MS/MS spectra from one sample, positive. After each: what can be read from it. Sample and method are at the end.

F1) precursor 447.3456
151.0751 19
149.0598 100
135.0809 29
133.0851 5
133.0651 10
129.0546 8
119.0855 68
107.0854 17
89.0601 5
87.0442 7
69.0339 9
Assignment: Ion formula probably C28H47O4+. (p = 0.88). It comes off at 182 s.
Annotated peaks: 151.0751 C9H11O2+; 149.0598 C9H9O2+; 135.0809 C9H11O+; 133.0651 C9H9O+; 129.0546 C6H9O3+; 119.0855 C9H11+; 107.0854 C8H11+; 87.0442 C4H7O2+; 69.0339 C4H5O+

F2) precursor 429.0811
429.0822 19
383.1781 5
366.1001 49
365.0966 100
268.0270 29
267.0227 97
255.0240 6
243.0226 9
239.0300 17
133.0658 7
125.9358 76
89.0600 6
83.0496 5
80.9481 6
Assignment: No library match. Formula: undetermined. Small ions: 89.0600 C4H9O2+, 83.0496 C5H7O+. It comes off at 178 s.

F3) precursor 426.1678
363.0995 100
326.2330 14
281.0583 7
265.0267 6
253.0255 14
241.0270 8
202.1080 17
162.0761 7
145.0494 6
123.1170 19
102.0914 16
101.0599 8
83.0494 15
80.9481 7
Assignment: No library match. Candidate ion formulas, none certain: C20H29NO7P+ 0.19. Small ions: 123.1170 C9H15+, 102.0914 C5H12NO+, 101.0599 C5H9O2+, 83.0494 C5H7O+. It comes off at 199 s.

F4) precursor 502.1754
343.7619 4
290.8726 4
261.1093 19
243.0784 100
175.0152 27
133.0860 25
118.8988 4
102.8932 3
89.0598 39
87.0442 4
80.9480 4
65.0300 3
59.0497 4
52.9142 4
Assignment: Ion formula probably C22H34NO8P2+. This ion alone may not settle the call. (p = 0.67). It comes off at 184 s.
Annotated peaks: 243.0784 C11H16O4P+; 175.0152 C6H8O4P+; 133.0860 C6H13O3+; 89.0598 C4H9O2+; 87.0442 C4H7O2+; 59.0497 C3H7O+

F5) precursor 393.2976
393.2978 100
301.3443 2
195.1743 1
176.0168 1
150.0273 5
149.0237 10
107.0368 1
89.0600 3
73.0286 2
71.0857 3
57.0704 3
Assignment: C22H42NaO4+; most likely C22H42O4 as [M+Na]+. No structure assigned. It comes off at 364 s.

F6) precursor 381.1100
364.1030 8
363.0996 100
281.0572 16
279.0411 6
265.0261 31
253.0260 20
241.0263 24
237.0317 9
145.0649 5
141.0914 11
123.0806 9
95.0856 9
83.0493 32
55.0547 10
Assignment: Ion formula probably C19H22ClO6+. (p = 0.83). It comes off at 199 s.
Annotated peaks: 363.0996 C19H20ClO5+; 281.0572 C14H14ClO4+; 279.0411 C14H12ClO4+; 265.0261 C13H10ClO4+; 253.0260 C12H10ClO4+; 241.0263 C11H10ClO4+; 237.0317 C12H10ClO3+; 145.0649 C10H9O+; 141.0914 C8H13O2+; 123.0806 C8H11O+; 95.0856 C7H11+; 83.0493 C5H7O+; 55.0547 C4H7+

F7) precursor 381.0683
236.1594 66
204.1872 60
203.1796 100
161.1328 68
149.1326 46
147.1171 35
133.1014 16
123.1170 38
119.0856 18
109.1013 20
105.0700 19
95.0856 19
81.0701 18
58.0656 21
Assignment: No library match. Formula: undetermined. Small ions: 161.1328 C12H17+, 149.1326 C11H17+, 147.1171 C11H15+, 133.1014 C10H13+, 123.1170 C9H15+, 119.0856 C9H11+, 109.1013 C8H13+, 105.0700 C8H9+, 95.0856 C7H11+, 81.0701 C6H9+, 58.0656 C3H8N+. It comes off at 201 s.

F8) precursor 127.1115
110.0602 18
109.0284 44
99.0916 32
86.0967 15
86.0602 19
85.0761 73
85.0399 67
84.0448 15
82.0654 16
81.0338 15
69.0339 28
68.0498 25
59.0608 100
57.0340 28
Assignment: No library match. Formula: undetermined. Small ions: 99.0916 C5H11N2+, 86.0967 C5H12N+, 85.0761 C4H9N2+, 82.0654 C5H8N+, 69.0339 C4H5O+, 68.0498 C4H6N+, 59.0608 C2H7N2+, 57.0340 C3H5O+. It comes off at 322 s.

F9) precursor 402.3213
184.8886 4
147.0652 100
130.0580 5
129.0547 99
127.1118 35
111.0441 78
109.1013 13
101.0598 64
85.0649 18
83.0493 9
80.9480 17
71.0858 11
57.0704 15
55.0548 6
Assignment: C22H44NO5+; most likely C22H40O5 as [M+NH4]+. No structure assigned. (p = 0.88). It comes off at 324 s.
Annotated peaks: 147.0652 C6H11O4+; 129.0547 C6H9O3+; 127.1118 C8H15O+; 111.0441 C6H7O2+; 109.1013 C8H13+; 101.0598 C5H9O2+; 85.0649 C5H9O+; 83.0493 C5H7O+; 71.0858 C5H11+; 57.0704 C4H9+; 55.0548 C4H7+

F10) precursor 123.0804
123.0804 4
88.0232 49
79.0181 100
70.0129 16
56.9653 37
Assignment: C8H11O+; most likely C8H10O as [M+H]+. No structure assigned. Much of the strong signal is not assigned to this ion. It comes off at 217 s.

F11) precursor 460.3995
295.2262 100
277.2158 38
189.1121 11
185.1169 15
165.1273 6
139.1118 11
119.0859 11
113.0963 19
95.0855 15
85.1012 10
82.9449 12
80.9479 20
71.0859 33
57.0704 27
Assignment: Ion formula probably C26H54NO5+. This ion alone may not settle the call. Much of the strong signal is not assigned to this ion. It comes off at 323 s.

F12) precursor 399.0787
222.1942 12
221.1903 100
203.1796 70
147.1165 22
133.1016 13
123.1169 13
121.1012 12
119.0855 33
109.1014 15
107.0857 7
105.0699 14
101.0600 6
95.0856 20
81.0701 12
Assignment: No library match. Formula: undetermined. Small ions: 147.1165 C11H15+, 133.1016 C10H13+, 123.1169 C9H15+, 121.1012 C9H13+, 119.0855 C9H11+, 109.1014 C8H13+, 107.0857 C8H11+, 105.0699 C8H9+, 101.0600 C5H9O2+, 95.0856 C7H11+, 81.0701 C6H9+. It comes off at 202 s.

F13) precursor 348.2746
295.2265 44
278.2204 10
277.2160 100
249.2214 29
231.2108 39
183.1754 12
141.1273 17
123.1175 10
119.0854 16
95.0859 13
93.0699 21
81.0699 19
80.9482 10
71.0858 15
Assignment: A weak lead: FA 18:1;O3, C18H34O5, [M+NH4]+. (p = 0.50). It comes off at 226 s.
Annotated peaks: 295.2265 C18H31O3+; 277.2160 C18H29O2+; 249.2214 C17H29O+; 231.2108 C17H27+; 183.1754 C12H23O+; 141.1273 C9H17O+; 123.1175 C9H15+; 119.0854 C9H11+; 95.0859 C7H11+; 93.0699 C7H9+; 81.0699 C6H9+; 71.0858 C5H11+

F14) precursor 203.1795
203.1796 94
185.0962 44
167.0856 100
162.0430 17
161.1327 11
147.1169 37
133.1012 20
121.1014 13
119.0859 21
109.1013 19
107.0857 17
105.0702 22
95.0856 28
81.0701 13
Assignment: Ion formula C15H23+; adduct and structure open. (p = 0.98). It comes off at 224 s.
Annotated peaks: 203.1796 precursor; 161.1327 C12H17+; 147.1169 C11H15+; 133.1012 C10H13+; 121.1014 C9H13+; 119.0859 C9H11+; 109.1013 C8H13+; 107.0857 C8H11+; 105.0702 C8H9+; 95.0856 C7H11+; 81.0701 C6H9+
Chance of each structure for C15H24O [M+H-H2O]+: 0.14 C=C1CCC(C(C)C)=CC2C1CCC2(C)O; 0.86 other

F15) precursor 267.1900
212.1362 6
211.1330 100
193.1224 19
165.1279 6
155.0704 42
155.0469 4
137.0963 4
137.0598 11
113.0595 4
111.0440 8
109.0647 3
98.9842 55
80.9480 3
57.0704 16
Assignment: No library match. Formula: undetermined. Small ions: 57.0704 C4H9+. It comes off at 260 s.

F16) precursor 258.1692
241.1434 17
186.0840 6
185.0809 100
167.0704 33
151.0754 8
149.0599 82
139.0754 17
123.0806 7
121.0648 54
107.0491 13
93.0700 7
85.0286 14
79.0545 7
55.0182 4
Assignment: C13H24NO4+; most likely C13H20O4 as [M+NH4]+. No structure assigned. (p = 0.79). It comes off at 209 s.
Annotated peaks: 241.1434 C13H21O4+; 185.0809 C9H13O4+; 139.0754 C8H11O2+; 123.0806 C8H11O+; 121.0648 C8H9O+; 107.0491 C7H7O+; 93.0700 C7H9+; 85.0286 C4H5O2+; 79.0545 C6H7+; 55.0182 C3H3O+

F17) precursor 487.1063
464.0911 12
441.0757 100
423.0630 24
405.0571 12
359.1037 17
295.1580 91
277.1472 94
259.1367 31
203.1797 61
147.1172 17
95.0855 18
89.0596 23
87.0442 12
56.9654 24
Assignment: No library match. Formula: undetermined. Small ions: 147.1172 C11H15+, 95.0855 C7H11+, 89.0596 C4H9O2+, 87.0442 C4H7O2+. It comes off at 197 s.

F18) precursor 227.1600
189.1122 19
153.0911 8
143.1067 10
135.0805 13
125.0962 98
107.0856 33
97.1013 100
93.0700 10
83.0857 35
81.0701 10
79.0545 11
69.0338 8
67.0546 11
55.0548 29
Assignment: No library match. Formula: undetermined. Small ions: 55.0548 C4H7+. It comes off at 228 s.

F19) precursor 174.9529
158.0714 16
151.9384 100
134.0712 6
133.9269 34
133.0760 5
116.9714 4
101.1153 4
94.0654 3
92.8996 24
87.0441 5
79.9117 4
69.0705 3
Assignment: Reads as inorganic or metal-containing ion. (p = 0.80). It comes off at 338 s.

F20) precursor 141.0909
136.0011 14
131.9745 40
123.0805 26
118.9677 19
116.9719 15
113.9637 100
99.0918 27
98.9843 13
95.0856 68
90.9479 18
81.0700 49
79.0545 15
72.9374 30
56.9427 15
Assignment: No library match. Formula: undetermined. Precursor loses H2O to 123.0805, CH2O2 to 95.0856, C2H4O2 to 81.0700. Small ions: 123.0805 C8H11O+, 99.0918 C5H11N2+, 95.0856 C7H11+, 81.0700 C6H9+, 79.0545 C6H7+. It comes off at 216 s.

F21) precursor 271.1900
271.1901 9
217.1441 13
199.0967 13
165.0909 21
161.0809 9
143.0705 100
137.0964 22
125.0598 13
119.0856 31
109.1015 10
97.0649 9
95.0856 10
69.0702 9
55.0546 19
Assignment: C15H27O4+; most likely C15H26O4 as [M+H]+. No structure assigned. (p = 0.81). It comes off at 222 s.
Annotated peaks: 271.1901 precursor; 217.1441 C11H21O4+; 199.0967 C10H15O4+; 161.0809 C7H13O4+; 143.0705 C7H11O3+; 137.0964 C9H13O+; 125.0598 C7H9O2+; 119.0856 C9H11+; 109.1015 C8H13+; 97.0649 C6H9O+; 95.0856 C7H11+; 69.0702 C5H9+; 55.0546 C4H7+

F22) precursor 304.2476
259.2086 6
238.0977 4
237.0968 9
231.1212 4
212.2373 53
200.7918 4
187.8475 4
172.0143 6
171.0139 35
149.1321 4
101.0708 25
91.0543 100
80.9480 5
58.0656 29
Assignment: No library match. Formula: undetermined. Small ions: 101.0708 C4H9N2O+, 91.0543 C7H7+, 58.0656 C3H8N+. It comes off at 277 s.

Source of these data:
Source given for the study: environmental samples
Mass spectrometer: Q Exactive
Preparation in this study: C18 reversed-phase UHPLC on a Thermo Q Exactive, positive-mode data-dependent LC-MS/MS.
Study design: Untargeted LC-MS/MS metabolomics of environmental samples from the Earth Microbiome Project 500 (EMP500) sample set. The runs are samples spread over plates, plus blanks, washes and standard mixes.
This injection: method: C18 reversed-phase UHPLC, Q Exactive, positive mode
Title: EMP 500 Metabolomics
Tags: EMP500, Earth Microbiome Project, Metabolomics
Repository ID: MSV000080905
